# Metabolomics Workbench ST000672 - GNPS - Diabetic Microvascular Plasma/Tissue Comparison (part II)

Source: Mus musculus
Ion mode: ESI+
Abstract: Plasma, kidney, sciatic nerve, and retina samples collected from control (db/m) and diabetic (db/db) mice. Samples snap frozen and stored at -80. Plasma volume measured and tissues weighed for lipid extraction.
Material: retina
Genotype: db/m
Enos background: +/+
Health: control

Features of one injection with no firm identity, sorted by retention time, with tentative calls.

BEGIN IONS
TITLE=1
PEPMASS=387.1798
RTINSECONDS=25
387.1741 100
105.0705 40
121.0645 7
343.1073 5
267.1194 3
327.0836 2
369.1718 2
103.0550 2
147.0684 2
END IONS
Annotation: Low-mass fragments fit 105.0705 C8H9+.

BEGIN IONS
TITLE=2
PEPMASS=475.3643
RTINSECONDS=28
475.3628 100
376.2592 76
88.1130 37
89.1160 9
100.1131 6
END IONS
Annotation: Candidate ion formulas, none certain: C27H47N4O3+ (74% of fragment height). Low-mass fragments fit 100.1131 C6H14N+, 88.1130 C5H14N+.

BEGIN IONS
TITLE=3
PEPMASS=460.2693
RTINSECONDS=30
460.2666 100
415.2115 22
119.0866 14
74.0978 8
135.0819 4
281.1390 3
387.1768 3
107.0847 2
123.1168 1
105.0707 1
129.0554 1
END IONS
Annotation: Neutral losses: C2H7N to 415.2115. Low-mass fragments fit 123.1168 C9H15+, 119.0866 C9H11+.

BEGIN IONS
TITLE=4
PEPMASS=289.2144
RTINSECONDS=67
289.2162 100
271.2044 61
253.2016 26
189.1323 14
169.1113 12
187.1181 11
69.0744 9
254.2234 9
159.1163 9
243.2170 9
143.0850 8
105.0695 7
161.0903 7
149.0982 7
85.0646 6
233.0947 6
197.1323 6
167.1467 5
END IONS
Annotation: Ion formula probably C19H29O2+. This scan alone may not settle the call.

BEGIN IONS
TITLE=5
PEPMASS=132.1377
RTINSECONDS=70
132.1380 100 precursor
86.0973 73 C5H12N+ (C2H6O lost)
58.0685 12
100.1125 10 C6H14N+ (CH4O lost)
90.0929 8
115.0945 5
115.0804 5
115.1351 4
74.0608 4 C3H8NO+ (C4H10 lost)
114.1270 4 C7H16N+ (H2O lost)
73.0410 3
END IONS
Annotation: Ion C7H18NO+, likely [M+H]+ of C7H17NO; structure open. Class: Organonitrogen compounds. This scan alone may not settle the call. Confidence 0.86.

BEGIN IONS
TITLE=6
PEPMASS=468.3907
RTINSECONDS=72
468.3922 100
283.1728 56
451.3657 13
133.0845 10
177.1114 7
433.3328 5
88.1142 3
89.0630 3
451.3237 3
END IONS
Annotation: Ion formula probably C24H54NO7+. This scan alone may not settle the call.

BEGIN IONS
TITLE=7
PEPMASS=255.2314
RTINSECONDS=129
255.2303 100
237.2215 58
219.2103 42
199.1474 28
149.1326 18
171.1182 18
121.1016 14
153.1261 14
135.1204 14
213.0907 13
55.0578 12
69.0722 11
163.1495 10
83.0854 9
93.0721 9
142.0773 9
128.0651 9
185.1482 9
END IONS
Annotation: Neutral losses: H2O to 237.2215, 2 H2O to 219.2103. Low-mass fragments fit 83.0854 C6H11+.

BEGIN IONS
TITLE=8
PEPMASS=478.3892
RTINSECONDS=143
88.1124 100 C5H14N+
478.3875 100 precursor
418.1870 9
END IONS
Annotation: Ion formula probably C29H52NO4+. This scan alone may not settle the call. Confidence 0.86.

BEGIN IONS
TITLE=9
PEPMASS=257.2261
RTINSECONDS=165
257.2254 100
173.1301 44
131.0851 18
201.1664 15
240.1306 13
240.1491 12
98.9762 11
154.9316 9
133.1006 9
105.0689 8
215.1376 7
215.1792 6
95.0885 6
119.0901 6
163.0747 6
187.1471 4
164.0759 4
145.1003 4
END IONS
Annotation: Neutral losses: C3H6 to 215.1792. Low-mass fragments fit 133.1006 C10H13+, 131.0851 C10H11+.

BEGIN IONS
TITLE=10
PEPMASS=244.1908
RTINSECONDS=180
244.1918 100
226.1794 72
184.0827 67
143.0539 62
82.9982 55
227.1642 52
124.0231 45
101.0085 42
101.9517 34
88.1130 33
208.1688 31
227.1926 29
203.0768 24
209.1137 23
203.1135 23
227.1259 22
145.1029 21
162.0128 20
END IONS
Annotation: The ion is C13H26NO3+. This scan alone may not settle the call. Much of the strong signal is not assigned to this ion.

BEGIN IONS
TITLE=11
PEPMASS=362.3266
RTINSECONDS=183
327.2902 100 C20H39O3+ (H2O + NH3 lost)
345.3001 59 C20H41O4+ (NH3 lost)
253.2529 20 C17H33O+
362.3257 14 precursor
271.2641 5 C17H35O2+ (C3H9NO2 lost)
END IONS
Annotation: Probably MG 17:0, C20H40O4, as [M+NH4]+. Confidence 0.83.

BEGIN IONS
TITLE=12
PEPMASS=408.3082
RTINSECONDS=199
149.0236 100 C8H5O3+
391.2854 48 C24H39O4+ (NH3 lost)
408.3075 28 precursor
221.1746 26 C11H25O4+
250.1786 26
167.0338 12 C8H7O4+
266.1739 9
279.1584 8 C16H23O4+
362.3041 7 C23H40NO2+ (CH2O2 lost)
81.0192 5 CH5O4+
END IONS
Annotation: Ion C24H42NO4+, likely [M+NH4]+ of C24H38O4; structure open. Confidence 0.87.
Chance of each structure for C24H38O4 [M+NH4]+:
- Bis(2-ethylhexyl) terephthalate, CCCCC(CC)COC(=O)c1ccc(C(=O)OCC(CC)CCCC)cc1 (30%)
- bis(2-ethylhexyl) benzene-1,3-dicarboxylate, CCCCC(CC)COC(=O)c1cccc(C(=O)OCC(CC)CCCC)c1 (9%)
- dioctyl benzene-1,4-dicarboxylate, CCCCCCCCOC(=O)c1ccc(C(=O)OCCCCCCCC)cc1 (6%)
- bis(6-methylheptyl) benzene-1,3-dicarboxylate, CC(C)CCCCCOC(=O)c1cccc(C(=O)OCCCCCC(C)C)c1 (4%)
- dioctyl benzene-1,3-dicarboxylate, CCCCCCCCOC(=O)c1cccc(C(=O)OCCCCCCCC)c1 (4%)
- other (47%)

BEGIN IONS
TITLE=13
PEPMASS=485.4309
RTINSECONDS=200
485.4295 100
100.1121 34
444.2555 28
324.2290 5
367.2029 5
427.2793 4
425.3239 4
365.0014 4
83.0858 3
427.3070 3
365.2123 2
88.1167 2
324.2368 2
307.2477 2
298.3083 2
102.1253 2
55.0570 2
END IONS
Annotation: Low-mass fragments fit 100.1121 C6H14N+, 83.0858 C6H11+.

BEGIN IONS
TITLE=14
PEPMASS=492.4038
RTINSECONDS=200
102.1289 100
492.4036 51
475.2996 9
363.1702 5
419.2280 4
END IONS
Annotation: Ion formula probably C30H54NO4+. This scan alone may not settle the call.

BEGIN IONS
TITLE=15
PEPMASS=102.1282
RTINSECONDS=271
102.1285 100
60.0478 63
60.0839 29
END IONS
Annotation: Ion formula probably C6H16N+. May be an in-source fragment.

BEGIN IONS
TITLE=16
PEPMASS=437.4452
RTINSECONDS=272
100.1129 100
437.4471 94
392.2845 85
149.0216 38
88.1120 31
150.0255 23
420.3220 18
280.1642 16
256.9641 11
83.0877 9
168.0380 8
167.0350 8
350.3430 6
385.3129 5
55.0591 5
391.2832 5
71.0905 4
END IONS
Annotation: Ion C28H57N2O+, likely [M+H]+ of C28H56N2O; structure open.

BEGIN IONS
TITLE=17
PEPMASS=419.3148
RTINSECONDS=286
419.3164 100 precursor
149.0231 66 C8H5O3+
275.1642 18 C17H23O3+
71.0876 15
127.1480 13 C9H19+
85.1034 11
293.1740 9 C17H25O4+
57.0716 7
END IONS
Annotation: [M+H]+ of C26H42O4; probably Diisononyl phthalate, CC(C)CCCCCCOC(=O)c1ccccc1C(=O)OCCCCCCC(C)C or a near isomer. Confidence 0.76.
Chance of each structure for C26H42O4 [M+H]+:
- Diisononyl phthalate, CC(C)CCCCCCOC(=O)c1ccccc1C(=O)OCCCCCCC(C)C (76%)
- Bis(3,5,5-trimethylhexyl) phthalate, CC(CCOC(=O)c1ccccc1C(=O)OCCC(C)CC(C)(C)C)CC(C)(C)C (8%)
- other (16%)

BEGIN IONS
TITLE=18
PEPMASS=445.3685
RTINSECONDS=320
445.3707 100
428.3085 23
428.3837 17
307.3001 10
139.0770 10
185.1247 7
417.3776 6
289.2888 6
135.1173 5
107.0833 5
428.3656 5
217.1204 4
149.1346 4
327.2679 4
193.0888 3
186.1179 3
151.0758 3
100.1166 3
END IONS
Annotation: Low-mass fragments fit 135.1173 C10H15+.

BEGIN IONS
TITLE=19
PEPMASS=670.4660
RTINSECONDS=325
653.4420 100 C40H61O7+ (NH3 lost)
670.4650 83 precursor
533.3836 33 C32H53O6+
413.3280 17 C24H45O5+
119.0862 14 C9H11+
515.3622 12 C31H49NO5+•
519.3654 5
267.2659 4
END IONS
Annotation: Ion C40H64NO7+, likely [M+NH4]+ of C40H60O7; structure open. Confidence 0.77.
Chance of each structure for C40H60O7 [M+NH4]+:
- CCCCCCCCCCCCCCCCCC(=O)OCC(O)C1OC(c2ccc(C)cc2)OC2COC(c3ccc(C)cc3)OC21 (30%)
- CCCCCCCCCCCCCCCCCC(=O)OCC(O)C1OC(c2ccc(C)c(C)c2)OC2COC(c3ccccc3)OC21 (in silico) (3%)
- CCCCCCCCCCCCCCCC(=O)OCC(O)C1OC(c2ccc(CC)cc2)OC2COC(c3ccc(CC)cc3)OC21 (in silico) (3%)
- other (64%)

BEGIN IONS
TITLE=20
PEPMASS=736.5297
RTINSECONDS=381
184.0731 100 C5H15NO4P+
595.5115 83 C40H67O3+
185.0755 24
186.0767 22
355.2801 9
579.5271 8
387.2808 7
376.2461 6
END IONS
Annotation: Ion formula probably C42H75NO7P+. Class: Glycerophospholipids. Confidence 0.82.

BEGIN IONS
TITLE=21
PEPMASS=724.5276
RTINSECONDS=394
724.5262 100 precursor
361.2742 56 C23H37O3+
364.2618 35 C18H39NO4P+
583.5080 21 C39H67O3+
484.2812 5 C25H43NO6P+
706.5167 3 C41H73NO6P+ (H2O lost)
266.2847 3 C18H36N+
203.1789 3 C15H23+
279.2687 3 C19H35O+
269.2264 2 C20H29+
END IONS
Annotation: A weak lead: PE O-36:5, C41H74NO7P, [M+H]+. Confidence 0.59.

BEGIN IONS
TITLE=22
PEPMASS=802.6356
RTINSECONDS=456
802.6356 100 precursor
784.6545 47
605.5502 31 C39H73O4+
640.6219 24 C40H82NO4+
622.6077 21
604.5939 11
759.5317 10
742.5034 10
623.5591 9 C39H75O5+
184.0743 7 C5H15NO4P+
341.3049 7 C21H41O3+
367.3212 7 C23H43O3+
313.2729 7 C19H37O3+
339.2897 7 C21H39O3+
621.6001 5 C44H77O+
264.2693 4 C18H34N+
265.2732 3
603.5875 3
END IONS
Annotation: Ion formula probably C45H89NO8P+. Confidence 0.54.

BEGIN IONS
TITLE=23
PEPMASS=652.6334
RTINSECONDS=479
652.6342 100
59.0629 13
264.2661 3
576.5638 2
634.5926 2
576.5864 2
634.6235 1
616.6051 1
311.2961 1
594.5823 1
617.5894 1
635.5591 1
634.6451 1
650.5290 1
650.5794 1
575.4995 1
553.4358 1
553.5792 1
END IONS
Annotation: Reads as inorganic or metal-containing ion. Confidence 0.65.

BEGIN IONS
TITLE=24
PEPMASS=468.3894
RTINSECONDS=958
468.3900 100 precursor
283.1756 48 C12H27O7+
451.3634 15 C24H51O7+ (NH3 lost)
133.0863 8
88.1138 6
177.1116 4
89.0618 4
433.3283 2
102.1277 2
END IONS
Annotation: Tentatively Hexaethylene glycol monododecyl ether, CCCCCCCCCCCCOCCOCCOCCOCCOCCOCCO or a related isomer (C24H50O7, [M+NH4]+). Confidence 0.51.
Chance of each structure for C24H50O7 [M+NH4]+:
- Hexaethylene glycol monododecyl ether, CCCCCCCCCCCCOCCOCCOCCOCCOCCOCCO (27%)
- CCCCCCCCCCC(C)OCCOCCOCCOCCOCCOCCO (in silico) (4%)
- CCCCCCCC(CCCC)OCCOCCOCCOCCOCCOCCO (3%)
- other (66%)

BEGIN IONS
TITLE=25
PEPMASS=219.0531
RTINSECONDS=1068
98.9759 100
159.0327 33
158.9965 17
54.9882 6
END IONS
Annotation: Reads as metal adduct ion. Confidence 0.60.
